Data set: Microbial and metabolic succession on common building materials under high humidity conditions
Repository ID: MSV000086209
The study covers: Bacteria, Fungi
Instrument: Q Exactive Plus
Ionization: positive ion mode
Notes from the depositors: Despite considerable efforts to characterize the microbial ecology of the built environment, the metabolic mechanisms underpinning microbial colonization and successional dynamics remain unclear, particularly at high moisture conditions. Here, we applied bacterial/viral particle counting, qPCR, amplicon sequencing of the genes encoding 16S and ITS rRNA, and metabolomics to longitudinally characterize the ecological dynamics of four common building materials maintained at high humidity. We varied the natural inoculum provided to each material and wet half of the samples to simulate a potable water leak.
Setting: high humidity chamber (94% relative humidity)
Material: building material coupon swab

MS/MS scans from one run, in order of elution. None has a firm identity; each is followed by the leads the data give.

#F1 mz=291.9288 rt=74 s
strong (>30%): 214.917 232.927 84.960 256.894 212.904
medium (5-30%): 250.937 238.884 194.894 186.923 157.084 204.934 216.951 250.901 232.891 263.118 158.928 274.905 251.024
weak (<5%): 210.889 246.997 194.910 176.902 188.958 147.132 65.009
Likely inorganic or metal-containing ion. Confidence 0.80.

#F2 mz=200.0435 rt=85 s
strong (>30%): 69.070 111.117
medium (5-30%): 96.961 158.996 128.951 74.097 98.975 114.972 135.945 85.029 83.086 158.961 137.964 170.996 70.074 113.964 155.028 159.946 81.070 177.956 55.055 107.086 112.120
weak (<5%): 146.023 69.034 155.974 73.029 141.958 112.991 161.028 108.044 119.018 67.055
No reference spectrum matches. Formula: undetermined.

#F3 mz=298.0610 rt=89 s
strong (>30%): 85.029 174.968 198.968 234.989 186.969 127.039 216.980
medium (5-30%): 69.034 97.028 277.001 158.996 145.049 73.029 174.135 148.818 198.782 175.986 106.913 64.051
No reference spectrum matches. Formula: undetermined. By mass alone: 85.029 C4H5O2+, 73.029 C3H5O2+, 69.034 C4H5O+.

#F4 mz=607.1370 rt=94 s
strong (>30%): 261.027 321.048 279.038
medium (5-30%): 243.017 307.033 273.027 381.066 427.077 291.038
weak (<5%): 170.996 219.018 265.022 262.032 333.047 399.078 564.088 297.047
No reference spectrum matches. Ranked ion formulas (unconfirmed): C18H33N4O15P2+ 0.11; C26H27N2O15+ 0.08.

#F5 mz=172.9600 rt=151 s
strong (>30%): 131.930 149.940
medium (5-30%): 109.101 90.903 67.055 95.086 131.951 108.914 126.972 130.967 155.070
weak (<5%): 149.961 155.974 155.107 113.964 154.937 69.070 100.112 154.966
Likely inorganic or metal-containing ion. Confidence 0.80.

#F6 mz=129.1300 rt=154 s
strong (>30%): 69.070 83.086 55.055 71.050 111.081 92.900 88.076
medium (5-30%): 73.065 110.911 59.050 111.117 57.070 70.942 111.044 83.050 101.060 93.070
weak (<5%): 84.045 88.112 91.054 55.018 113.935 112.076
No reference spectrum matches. Formula: undetermined. By mass alone: 59.050 C3H7O+, 55.055 C4H7+.

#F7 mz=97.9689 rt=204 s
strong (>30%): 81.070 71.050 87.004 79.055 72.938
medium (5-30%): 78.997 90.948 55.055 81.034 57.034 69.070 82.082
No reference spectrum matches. Formula: undetermined.

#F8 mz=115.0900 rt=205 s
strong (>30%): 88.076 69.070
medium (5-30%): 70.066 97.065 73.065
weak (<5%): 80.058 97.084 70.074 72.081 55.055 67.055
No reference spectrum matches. Formula: undetermined.
